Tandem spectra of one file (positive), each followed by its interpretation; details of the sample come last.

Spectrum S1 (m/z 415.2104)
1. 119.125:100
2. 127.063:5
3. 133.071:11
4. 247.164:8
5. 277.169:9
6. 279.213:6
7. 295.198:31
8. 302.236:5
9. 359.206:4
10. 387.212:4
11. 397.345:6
Tentative composition C24H31O6+. This scan alone may not settle the call. Some main peaks are unassigned, so the spectrum may be mixed. RT 688 s.

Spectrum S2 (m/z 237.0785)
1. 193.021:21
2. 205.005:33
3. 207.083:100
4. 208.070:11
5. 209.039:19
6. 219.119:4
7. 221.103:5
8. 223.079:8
Reads as siloxane background ion. This scan alone may not settle the call. RT 689 s.

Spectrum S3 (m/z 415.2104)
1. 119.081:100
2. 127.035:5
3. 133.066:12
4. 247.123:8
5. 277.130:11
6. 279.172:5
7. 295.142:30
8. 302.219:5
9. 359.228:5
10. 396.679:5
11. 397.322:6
Tentative composition C24H31O6+. This scan alone may not settle the call. Some main peaks are unassigned, so the spectrum may be mixed. RT 689 s.

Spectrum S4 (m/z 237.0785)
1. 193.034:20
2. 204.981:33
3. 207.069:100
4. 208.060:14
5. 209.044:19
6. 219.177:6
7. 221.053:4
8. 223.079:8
Reads as siloxane background ion. This scan alone may not settle the call. RT 689 s.

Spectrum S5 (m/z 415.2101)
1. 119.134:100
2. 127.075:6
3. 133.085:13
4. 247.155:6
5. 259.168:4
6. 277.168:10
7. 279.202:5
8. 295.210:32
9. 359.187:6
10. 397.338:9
Tentative composition C24H31O6+. This scan alone may not settle the call. Some main peaks are unassigned, so the spectrum may be mixed. RT 690 s.

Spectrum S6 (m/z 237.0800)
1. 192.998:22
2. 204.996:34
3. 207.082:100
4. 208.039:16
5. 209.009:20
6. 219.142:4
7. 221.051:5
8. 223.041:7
Reads as siloxane background ion. This scan alone may not settle the call. RT 690 s.

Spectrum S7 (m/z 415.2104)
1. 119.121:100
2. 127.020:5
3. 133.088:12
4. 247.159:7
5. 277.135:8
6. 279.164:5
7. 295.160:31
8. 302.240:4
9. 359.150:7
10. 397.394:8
Tentative composition C24H31O6+. This scan alone may not settle the call. Some main peaks are unassigned, so the spectrum may be mixed. RT 691 s.

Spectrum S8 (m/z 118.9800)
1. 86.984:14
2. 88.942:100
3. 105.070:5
Reads as inorganic or metal-containing ion. This scan alone may not settle the call. RT 691 s.

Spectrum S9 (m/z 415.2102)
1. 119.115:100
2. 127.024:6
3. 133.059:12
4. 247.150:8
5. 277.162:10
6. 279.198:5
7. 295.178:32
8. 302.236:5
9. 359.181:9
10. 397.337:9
Tentative composition C24H31O6+. This scan alone may not settle the call. Some main peaks are unassigned, so the spectrum may be mixed. RT 692 s.

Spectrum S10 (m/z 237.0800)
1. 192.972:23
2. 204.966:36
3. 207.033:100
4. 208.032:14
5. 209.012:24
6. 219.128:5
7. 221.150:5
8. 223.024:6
Reads as siloxane background ion. RT 692 s.

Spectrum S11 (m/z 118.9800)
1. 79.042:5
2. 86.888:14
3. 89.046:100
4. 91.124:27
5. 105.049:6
Reads as inorganic or metal-containing ion. This scan alone may not settle the call. RT 693 s.

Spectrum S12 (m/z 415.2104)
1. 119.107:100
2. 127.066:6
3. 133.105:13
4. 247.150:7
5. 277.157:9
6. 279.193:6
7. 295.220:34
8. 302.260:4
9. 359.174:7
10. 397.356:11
Tentative composition C24H31O6+. This scan alone may not settle the call. RT 693 s.
Assigned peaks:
- 119.107 C6H15O2+
- 247.150 C19H19+ (loss of C5H12O6)
- 277.157 C20H21O+ (loss of C4H10O5)
- 279.193 C17H27O3+ (loss of C7H4O3)

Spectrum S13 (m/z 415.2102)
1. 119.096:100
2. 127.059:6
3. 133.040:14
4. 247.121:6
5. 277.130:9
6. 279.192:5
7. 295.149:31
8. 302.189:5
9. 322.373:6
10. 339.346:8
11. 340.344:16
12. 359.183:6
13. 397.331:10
Tentative composition C24H31O6+. This scan alone may not settle the call. Some main peaks are unassigned, so the spectrum may be mixed. RT 695 s.

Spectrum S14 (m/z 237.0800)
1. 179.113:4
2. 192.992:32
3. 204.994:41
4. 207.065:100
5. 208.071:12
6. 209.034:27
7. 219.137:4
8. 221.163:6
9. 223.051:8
Reads as siloxane background ion. This scan alone may not settle the call. RT 695 s.

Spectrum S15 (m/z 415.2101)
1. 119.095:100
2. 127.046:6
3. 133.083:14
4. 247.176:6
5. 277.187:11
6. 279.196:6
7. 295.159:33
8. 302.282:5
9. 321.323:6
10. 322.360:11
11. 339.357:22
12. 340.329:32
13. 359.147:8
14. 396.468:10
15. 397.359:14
Tentative composition C24H31O6+. This scan alone may not settle the call. Some main peaks are unassigned, so the spectrum may be mixed. RT 696 s.

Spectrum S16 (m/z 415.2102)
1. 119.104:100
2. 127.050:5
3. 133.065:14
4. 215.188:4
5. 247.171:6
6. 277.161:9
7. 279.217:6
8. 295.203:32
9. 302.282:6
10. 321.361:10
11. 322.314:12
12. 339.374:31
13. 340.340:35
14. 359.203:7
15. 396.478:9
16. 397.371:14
Tentative composition C24H31O6+. This scan alone may not settle the call. Some main peaks are unassigned, so the spectrum may be mixed. RT 697 s.

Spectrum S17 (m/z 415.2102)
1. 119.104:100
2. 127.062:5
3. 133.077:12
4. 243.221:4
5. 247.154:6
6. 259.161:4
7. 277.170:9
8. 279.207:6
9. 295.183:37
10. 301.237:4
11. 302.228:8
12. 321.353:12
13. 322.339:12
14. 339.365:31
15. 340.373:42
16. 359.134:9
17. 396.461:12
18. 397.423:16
Tentative composition C24H31O6+. This scan alone may not settle the call. Some main peaks are unassigned, so the spectrum may be mixed. RT 698 s.

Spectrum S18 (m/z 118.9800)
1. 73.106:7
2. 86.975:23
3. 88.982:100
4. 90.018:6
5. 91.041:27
Reads as inorganic or metal-containing ion. RT 698 s.

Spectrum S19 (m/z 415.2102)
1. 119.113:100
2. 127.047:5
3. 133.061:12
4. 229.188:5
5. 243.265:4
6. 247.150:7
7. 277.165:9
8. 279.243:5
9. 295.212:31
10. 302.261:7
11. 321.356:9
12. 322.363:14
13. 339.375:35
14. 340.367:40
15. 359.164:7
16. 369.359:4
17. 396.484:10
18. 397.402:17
Tentative composition C24H31O6+. This scan alone may not settle the call. Some main peaks are unassigned, so the spectrum may be mixed. RT 699 s.

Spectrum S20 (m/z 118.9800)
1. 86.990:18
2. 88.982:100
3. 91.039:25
Reads as inorganic or metal-containing ion. This scan alone may not settle the call. RT 699 s.

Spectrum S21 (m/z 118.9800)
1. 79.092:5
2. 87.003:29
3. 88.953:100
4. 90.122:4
Reads as inorganic or metal-containing ion. This scan alone may not settle the call. RT 700 s.

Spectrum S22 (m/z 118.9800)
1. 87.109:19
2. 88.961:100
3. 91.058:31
Reads as inorganic or metal-containing ion. This scan alone may not settle the call. RT 701 s.

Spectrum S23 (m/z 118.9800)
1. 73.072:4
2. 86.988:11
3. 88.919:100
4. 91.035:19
Reads as inorganic or metal-containing ion. This scan alone may not settle the call. RT 702 s.

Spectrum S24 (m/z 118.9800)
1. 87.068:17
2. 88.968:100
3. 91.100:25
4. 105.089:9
Reads as inorganic or metal-containing ion. This scan alone may not settle the call. RT 703 s.

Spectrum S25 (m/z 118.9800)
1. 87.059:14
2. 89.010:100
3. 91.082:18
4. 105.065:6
Reads as inorganic or metal-containing ion. This scan alone may not settle the call. RT 704 s.

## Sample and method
Sample origin: Homo sapiens
Mass spectrometer: LTQ Orbitrap Velos (Thermo Scientific)
Study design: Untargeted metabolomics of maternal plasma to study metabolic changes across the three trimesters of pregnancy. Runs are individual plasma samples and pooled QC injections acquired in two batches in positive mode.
Material: maternal plasma
Data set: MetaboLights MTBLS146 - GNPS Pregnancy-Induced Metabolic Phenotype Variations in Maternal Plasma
